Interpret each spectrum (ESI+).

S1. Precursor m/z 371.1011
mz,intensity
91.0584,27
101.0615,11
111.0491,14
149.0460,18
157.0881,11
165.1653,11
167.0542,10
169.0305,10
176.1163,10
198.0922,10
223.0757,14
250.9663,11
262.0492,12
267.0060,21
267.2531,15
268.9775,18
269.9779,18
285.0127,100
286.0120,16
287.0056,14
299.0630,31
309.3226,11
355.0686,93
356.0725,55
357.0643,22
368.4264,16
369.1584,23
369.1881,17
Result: Likely siloxane background ion. Retention time: 657 s.

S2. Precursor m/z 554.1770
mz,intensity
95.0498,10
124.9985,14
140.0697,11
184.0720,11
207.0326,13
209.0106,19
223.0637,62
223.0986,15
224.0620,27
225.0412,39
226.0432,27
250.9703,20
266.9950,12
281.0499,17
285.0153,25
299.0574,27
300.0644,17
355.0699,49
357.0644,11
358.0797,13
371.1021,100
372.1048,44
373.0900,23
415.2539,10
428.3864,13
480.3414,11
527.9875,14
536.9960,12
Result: By mass alone: 95.0498 C6H7O+. No formula scored well. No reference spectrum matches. Retention time: 657 s.

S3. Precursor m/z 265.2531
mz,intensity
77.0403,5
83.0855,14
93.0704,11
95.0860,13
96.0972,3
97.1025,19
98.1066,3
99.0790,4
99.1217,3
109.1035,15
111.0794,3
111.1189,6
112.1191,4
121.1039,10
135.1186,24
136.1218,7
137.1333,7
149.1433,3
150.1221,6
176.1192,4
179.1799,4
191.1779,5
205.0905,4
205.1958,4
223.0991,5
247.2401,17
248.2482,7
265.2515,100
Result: By mass alone: 137.1333 C10H17+, 97.1025 C7H13+, 95.0860 C7H11+, 93.0704 C7H9+, 83.0855 C6H11+. No formula scored well. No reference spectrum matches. Retention time: 658 s.

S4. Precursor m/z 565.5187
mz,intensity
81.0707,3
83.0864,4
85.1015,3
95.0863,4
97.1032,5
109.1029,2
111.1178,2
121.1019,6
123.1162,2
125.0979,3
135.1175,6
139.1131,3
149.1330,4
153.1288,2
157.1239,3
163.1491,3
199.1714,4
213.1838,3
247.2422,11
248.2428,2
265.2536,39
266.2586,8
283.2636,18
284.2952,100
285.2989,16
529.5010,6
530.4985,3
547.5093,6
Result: The ion is C36H69O4+. Much of the strong signal is not assigned to this ion. Retention time: 658 s.

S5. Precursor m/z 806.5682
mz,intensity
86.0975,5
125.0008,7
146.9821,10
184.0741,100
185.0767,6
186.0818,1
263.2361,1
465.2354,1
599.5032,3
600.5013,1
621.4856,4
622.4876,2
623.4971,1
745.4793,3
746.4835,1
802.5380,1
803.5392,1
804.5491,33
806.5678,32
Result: Likely formula C46H80NO8P ([M+H]+, ion C46H81NO8P+). Likely class: Glycerophospholipids. A better scan would help confirm this. Retention time: 663 s.
Annotated peaks: 86.0975: C5H12N+; 125.0008: C2H6O4P+; 184.0741: C5H15NO4P+; 806.5678: precursor

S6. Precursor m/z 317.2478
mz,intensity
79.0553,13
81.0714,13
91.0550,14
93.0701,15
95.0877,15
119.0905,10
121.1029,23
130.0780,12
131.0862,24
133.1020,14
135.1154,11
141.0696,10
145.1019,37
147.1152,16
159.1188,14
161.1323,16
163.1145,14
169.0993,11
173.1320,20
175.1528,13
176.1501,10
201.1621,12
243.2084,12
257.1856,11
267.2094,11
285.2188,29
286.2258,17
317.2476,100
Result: By mass alone: 145.1019 C11H13+, 133.1020 C10H13+, 131.0862 C10H11+, 93.0701 C7H9+, 91.0550 C7H7+, 79.0553 C6H7+. No formula scored well. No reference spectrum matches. Retention time: 664 s.

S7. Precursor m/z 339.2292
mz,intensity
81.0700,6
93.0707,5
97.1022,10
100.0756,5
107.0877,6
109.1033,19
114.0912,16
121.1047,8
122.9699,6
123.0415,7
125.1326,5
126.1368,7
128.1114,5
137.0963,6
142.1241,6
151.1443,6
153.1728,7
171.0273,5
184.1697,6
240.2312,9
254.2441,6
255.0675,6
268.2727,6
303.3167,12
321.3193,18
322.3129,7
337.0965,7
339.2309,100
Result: The ion is C21H32NaO2+. This ion alone may not settle the call. Retention time: 664 s.

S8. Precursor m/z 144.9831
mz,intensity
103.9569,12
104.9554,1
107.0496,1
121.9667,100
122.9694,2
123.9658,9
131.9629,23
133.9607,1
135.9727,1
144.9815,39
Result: Ion formula probably C5H2N2NaS+. A better scan would help confirm this. Much of the strong signal is not assigned to this ion. Retention time: 666 s.

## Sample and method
Source: Mus musculus
Mass spectrometer: maXis 4G
Preparation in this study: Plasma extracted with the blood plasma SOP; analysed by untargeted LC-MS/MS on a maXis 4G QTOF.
This injection: group: germ-free mouse
Title: Nobel twin study blood plasma
Tags: blood, serum, twins, NAFLD, Cirrhosis
